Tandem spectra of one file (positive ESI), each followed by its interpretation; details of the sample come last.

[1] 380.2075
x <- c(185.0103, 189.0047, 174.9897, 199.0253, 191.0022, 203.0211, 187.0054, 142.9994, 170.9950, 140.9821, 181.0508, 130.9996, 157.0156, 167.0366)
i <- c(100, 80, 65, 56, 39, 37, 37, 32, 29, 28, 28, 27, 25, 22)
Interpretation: Likely metal adduct ion. (p = 0.60). It comes off at 714 s.

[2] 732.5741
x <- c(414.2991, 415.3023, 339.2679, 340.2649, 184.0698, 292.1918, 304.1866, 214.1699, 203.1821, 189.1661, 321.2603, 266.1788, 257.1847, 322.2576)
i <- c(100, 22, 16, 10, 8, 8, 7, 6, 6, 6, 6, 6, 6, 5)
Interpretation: C44H78NO7+; most likely C44H77NO7 as [M+H]+. No structure assigned. A better scan would help confirm this. (p = 0.81). It comes off at 842 s.
Fragment ions: 414.2991 C26H40NO3+; 339.2679 C24H35O+; 322.2576 C16H36NO5+
Possible structures for C44H77NO7 [M+H]+ (probability): CCCCCCC(O)CCCCCCCCCCC(=O)OC1CCC2(C)C(CCC3C2CC(O)C2(C)C(C(C)CCC(=O)NCC(=O)O)CCC32)C1 (in silico) 0.13; none of these 0.87

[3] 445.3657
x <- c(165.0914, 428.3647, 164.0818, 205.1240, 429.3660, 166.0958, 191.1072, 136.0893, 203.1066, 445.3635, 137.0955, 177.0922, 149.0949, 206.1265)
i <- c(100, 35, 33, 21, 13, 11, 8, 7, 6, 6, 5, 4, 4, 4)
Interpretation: Ion formula C29H49O3+; adduct and structure open. Class: Prenol lipids. A better scan would help confirm this. (p = 0.95). It comes off at 792 s.
Fragment ions: 445.3635 C29H49O3+ precursor; 428.3647 C29H48O2+•; 203.1066 C13H15O2+; 191.1072 C12H15O2+; 165.0914 C10H13O2+; 137.0955 C9H13O+

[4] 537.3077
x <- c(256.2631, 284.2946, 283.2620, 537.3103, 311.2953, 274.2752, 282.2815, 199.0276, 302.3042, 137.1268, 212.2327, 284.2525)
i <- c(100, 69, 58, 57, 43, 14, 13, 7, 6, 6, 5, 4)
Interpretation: Tentative composition C31H47NaO4P+. This ion alone may not settle the call. Some main peaks are unassigned, so the spectrum may be mixed. It comes off at 809 s.

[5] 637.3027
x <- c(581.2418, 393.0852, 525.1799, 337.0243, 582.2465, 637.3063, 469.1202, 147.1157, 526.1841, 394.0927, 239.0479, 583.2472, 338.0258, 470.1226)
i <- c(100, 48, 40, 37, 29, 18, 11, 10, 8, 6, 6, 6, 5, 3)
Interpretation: Tentative composition C33H51O8P2+. (p = 0.58). It comes off at 712 s.
Fragment ions: 637.3063 C33H51O8P2+ precursor; 581.2418 C29H43O8P2+ loss of C4H8; 525.1799 C25H35O8P2+; 393.0852 C15H23O8P2+; 147.1157 C11H15+
Possible structures for C33H50O8P2 [M+H]+ (probability): CC(C)(C)c1ccc(OP2(=O)OCC3(CO2)COP(=O)(Oc2ccc(C(C)(C)C)cc2C(C)(C)C)OC3)c(C(C)(C)C)c1 0.47; none of these 0.53

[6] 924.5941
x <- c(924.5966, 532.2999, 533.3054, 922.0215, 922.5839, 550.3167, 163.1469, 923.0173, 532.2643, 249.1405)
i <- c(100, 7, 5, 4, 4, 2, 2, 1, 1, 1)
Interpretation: Tentative composition C50H87NO12P+. A better scan would help confirm this. (p = 0.70). It comes off at 827 s.
Fragment ions: 924.5966 C50H87NO12P+ precursor; 533.3054 C23H50O11P+; 532.2643 C25H43NO9P+; 163.1469 C12H19+
Possible structures for C50H86NO12P [M+H]+ (probability): PC(DiMe(11,5)/PGE2), CCCCCc1oc(CCCCCCCCCCC(=O)OCC(COP(=O)([O-])OCC[N+](C)(C)C)OC(=O)CCCC=CCC2C(=O)CC(O)C2C=CC(O)CCCCC)c(C)c1C 0.14; CCCCCC=CCC=CCC=CCC=CCCCCCC(=O)OC(COC(=O)CCCC=CCC1C(O)CC(O)OC1C=CC(O)CCCCC)COP(=O)([O-])OCC[N+](C)(C)C 0.05; CCCCCC=CCC=CCC=CCC=CCCCCCC(=O)OCC(COP(=O)([O-])OCC[N+](C)(C)C)OC(=O)CCCC=CCC1C(O)CC(O)OC1C=CC(O)CCCCC 0.03; none of these 0.78

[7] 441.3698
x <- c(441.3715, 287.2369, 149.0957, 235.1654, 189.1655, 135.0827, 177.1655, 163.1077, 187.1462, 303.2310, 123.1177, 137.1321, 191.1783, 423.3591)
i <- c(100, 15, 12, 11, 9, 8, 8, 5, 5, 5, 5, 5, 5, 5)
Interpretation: Ion formula C30H49O2+; adduct and structure open. A better scan would help confirm this. It comes off at 799 s.

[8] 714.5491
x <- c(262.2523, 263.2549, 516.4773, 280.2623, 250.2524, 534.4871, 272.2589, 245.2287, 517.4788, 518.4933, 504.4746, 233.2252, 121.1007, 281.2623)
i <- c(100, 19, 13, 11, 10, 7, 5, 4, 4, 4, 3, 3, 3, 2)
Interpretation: C40H76NO9+; most likely C40H75NO9 as [M+H]+. No structure assigned. Class: Sphingolipids. (p = 0.99). It comes off at 805 s.
Fragment ions: 534.4871 C34H64NO3+; 518.4933 C34H64NO2+; 516.4773 C34H62NO2+; 280.2623 C18H34NO+; 272.2589 C16H34NO2+; 262.2523 C18H32N+; 250.2524 C17H32N+

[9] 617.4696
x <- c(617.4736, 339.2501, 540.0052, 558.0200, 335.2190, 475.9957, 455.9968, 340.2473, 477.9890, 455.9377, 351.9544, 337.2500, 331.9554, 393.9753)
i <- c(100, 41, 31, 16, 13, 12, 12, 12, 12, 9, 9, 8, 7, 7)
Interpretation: Tentative composition C36H66NaO6+. A better scan would help confirm this. It comes off at 825 s.

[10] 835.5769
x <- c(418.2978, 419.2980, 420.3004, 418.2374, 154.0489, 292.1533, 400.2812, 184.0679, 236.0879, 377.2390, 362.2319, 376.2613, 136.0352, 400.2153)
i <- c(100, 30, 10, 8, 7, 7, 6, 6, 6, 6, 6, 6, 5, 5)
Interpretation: C50H79N2O8+; most likely C25H39NO4 as [2M+H]+. No structure assigned. This ion alone may not settle the call. (p = 0.77). It comes off at 699 s.
Fragment ions: 419.2980 C22H43O7+; 418.2978 C28H38N2O+•; 418.2374 C27H32NO3+; 376.2613 C26H34NO+; 362.2319 C21H32NO4+; 292.1533 C16H22NO4+; 154.0489 C7H8NO3+

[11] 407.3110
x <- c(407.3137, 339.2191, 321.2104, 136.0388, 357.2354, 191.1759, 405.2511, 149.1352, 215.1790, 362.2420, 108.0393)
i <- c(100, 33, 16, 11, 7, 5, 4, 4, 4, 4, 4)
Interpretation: Ion formula C23H44NaO4+; adduct and structure open. This ion alone may not settle the call. It comes off at 709 s.

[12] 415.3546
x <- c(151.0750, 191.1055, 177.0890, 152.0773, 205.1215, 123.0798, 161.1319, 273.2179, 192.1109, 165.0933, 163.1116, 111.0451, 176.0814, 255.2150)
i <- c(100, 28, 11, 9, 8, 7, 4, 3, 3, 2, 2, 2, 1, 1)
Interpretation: Tentative composition C28H47O2+. Class: Prenol lipids. (p = 0.87). It comes off at 751 s.
Fragment ions: 205.1215 C13H17O2+; 191.1055 C12H15O2+; 151.0750 C9H11O2+; 123.0798 C8H11O+
Possible structures for C28H46O2 [M+H]+ (probability): CC(C)=CCCC(C)CCCC(C)CCCC1(C)CCc2cc(O)c(C)c(C)c2O1 0.25; CC(C)=CCCC(C)CCCC(C)CCCC1(C)CCc2c(C)c(O)cc(C)c2O1 0.13; none of these 0.62

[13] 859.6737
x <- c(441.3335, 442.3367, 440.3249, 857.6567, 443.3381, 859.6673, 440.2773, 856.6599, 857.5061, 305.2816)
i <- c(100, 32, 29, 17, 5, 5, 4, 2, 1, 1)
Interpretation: Tentative composition C54H92NaO6+. Class: Steroids and steroid derivatives. (p = 0.88). It comes off at 714 s.
Fragment ions: 859.6673 C54H92NaO6+ precursor; 440.3249 C27H45NaO3+•

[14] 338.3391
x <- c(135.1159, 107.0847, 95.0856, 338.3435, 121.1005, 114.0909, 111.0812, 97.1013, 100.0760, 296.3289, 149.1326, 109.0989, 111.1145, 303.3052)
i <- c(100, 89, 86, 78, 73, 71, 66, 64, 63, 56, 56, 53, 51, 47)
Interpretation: Neutral losses: C2H2O to 296.3289. Tentative formulas, best first: C22H44NO+ (score 0.78, explains 64%). The first would be C22H43NO as [M+H]+. Under C22H44NO+: fragment formulas: 303.3052 C22H39+, 149.1326 C11H17+, 135.1159 C10H15+, 121.1005 C9H13+, 114.0909 C6H12NO+, 107.0847 C8H11+, 100.0760 C5H10NO+, 97.1013 C7H13+, 95.0856 C7H11+. It comes off at 836 s.

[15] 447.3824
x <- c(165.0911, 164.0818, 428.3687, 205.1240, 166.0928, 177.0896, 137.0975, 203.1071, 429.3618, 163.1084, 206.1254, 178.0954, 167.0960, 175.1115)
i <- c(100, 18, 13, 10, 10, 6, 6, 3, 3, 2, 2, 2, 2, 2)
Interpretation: By mass alone: 165.0911 C10H13O2+. Tentative formulas, best first: C29H51O3+ (score 0.28, explains 33%). It comes off at 797 s.

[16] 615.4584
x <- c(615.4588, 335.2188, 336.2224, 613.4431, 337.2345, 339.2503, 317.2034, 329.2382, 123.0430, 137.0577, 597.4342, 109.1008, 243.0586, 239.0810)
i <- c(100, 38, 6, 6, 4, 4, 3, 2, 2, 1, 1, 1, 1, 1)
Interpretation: Tentative composition C36H64NaO6+. (p = 0.56). It comes off at 779 s.
Fragment ions: 615.4588 C36H64NaO6+ precursor; 339.2503 C18H36NaO4+; 337.2345 C18H34NaO4+; 335.2188 C18H32NaO4+; 123.0430 C7H7O2+

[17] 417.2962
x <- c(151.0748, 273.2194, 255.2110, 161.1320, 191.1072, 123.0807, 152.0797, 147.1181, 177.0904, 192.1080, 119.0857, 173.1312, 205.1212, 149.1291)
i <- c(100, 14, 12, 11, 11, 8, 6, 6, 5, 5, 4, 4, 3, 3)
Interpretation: By mass alone: 161.1320 C12H17+, 123.0807 C8H11O+. It comes off at 756 s.

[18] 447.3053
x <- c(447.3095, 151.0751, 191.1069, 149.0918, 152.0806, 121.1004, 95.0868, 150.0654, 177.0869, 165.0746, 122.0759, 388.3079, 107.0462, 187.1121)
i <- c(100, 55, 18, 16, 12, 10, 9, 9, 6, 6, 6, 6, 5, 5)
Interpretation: Tentative composition C25H44NaO5+. This ion alone may not settle the call. (p = 0.74). It comes off at 716 s.
Fragment ions: 447.3095 C25H44NaO5+ precursor; 191.1069 C12H15O2+; 187.1121 C13H15O+; 165.0746 C6H13O5+; 151.0751 C9H11O2+; 121.1004 C9H13+; 107.0462 C5H8NaO+

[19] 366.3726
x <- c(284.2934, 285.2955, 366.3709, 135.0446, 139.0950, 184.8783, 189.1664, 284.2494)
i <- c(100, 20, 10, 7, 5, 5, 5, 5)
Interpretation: Tentatively N-cyclohexyloctadecanamide, CCCCCCCCCCCCCCCCCC(=O)NC1CCCCC1 or a related isomer (C24H47NO, [M+H]+). A better scan would help confirm this. (p = 0.69). It comes off at 881 s.
Fragment ions: 366.3709 C24H48NO+ precursor; 284.2934 C18H38NO+ loss of C6H10
Possible structures for C24H47NO [M+H]+ (probability): N-cyclohexyloctadecanamide, CCCCCCCCCCCCCCCCCC(=O)NC1CCCCC1 0.69; none of these 0.31

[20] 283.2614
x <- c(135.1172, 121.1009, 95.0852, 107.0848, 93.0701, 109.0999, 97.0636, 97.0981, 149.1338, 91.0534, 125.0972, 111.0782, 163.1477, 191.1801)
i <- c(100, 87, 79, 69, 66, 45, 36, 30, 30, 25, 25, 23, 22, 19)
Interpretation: Tentative composition C18H35O2+. A better scan would help confirm this. (p = 0.83). It comes off at 711 s.
Fragment ions: 135.1172 C10H15+; 121.1009 C9H13+; 107.0848 C8H11+; 95.0852 C7H11+; 93.0701 C7H9+; 91.0534 C7H7+

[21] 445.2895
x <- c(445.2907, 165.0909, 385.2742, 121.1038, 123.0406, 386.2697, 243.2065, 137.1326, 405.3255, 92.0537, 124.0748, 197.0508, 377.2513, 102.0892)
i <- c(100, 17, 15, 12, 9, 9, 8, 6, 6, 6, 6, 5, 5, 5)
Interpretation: Tentative composition C25H42NaO5+. A better scan would help confirm this. It comes off at 748 s.

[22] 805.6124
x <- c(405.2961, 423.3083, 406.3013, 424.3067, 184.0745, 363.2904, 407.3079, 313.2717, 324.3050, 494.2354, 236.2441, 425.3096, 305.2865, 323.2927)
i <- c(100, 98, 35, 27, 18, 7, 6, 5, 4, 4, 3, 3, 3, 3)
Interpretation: Tentative composition C46H86NaO9+. This ion alone may not settle the call. (p = 0.68). It comes off at 762 s.
Fragment ions: 405.2961 C23H42NaO4+

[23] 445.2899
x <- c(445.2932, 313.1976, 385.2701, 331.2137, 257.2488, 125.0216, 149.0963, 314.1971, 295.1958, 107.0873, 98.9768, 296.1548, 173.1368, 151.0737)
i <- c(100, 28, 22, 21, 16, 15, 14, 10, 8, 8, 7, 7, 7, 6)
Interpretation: Neutral losses: C2H4O2 to 385.2701. By mass alone: 149.0963 C10H13O+. It comes off at 693 s.

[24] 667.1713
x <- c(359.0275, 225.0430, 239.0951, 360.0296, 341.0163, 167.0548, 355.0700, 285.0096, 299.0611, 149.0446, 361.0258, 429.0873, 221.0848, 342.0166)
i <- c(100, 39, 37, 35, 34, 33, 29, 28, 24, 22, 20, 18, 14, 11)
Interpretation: Likely siloxane background ion. (p = 0.95). It comes off at 885 s.

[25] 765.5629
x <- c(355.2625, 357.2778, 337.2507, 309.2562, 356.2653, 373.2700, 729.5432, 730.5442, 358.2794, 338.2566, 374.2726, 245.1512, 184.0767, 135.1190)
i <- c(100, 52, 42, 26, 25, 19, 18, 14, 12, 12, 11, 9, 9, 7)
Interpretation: Tentative composition C48H77O7+. (p = 0.51). It comes off at 786 s.
Fragment ions: 729.5432 C48H73O5+ loss of 2 H2O; 357.2778 C24H37O2+; 355.2625 C24H35O2+; 337.2507 C24H33O+; 309.2562 C23H33+
Possible structures for C48H76O7 [M+H]+ (probability): CC(CCC(=O)OC1CCC2(C)C(CCC3C2CC(O)C2(C)C(C(C)CCC(=O)O)CCC32)C1)C1CCC2C3CCC4CC(O)CCC4(C)C3CC(=O)C12C 0.16; none of these 0.84

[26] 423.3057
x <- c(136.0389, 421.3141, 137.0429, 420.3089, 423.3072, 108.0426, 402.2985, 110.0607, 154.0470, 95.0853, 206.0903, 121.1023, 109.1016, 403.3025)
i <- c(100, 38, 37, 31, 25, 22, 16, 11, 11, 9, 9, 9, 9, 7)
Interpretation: By mass alone: 109.1016 C8H13+, 95.0853 C7H11+. It comes off at 763 s.

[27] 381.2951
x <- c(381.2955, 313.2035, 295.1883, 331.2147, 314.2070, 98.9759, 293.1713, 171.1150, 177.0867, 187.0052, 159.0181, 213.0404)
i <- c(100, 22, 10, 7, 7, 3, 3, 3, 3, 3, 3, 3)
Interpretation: Ion formula C21H42NaO4+; adduct and structure open. This ion alone may not settle the call. It comes off at 691 s.

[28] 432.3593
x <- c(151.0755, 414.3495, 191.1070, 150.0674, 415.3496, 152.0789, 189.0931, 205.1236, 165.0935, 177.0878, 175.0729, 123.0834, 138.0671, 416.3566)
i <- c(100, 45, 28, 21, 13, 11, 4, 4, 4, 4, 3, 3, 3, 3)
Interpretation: Neutral losses: H2O to 414.3495. By mass alone: 151.0755 C9H11O2+. It comes off at 751 s.

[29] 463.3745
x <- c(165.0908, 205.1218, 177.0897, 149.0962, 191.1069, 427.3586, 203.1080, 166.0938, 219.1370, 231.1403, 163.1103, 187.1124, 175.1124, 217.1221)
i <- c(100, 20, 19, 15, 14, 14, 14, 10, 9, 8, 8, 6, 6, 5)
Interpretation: Tentative composition C29H51O4+. This ion alone may not settle the call. (p = 0.81). It comes off at 703 s.
Fragment ions: 219.1370 C14H19O2+; 217.1221 C14H17O2+; 205.1218 C13H17O2+; 191.1069 C12H15O2+; 177.0897 C11H13O2+; 165.0908 C10H13O2+; 149.0962 C10H13O+

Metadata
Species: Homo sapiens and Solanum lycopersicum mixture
MS platform: maXis
Material: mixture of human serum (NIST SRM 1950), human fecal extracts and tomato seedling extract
Extract: 70/30 methanol/water, SPE Oasis HLB
Serum percent: 75
Study: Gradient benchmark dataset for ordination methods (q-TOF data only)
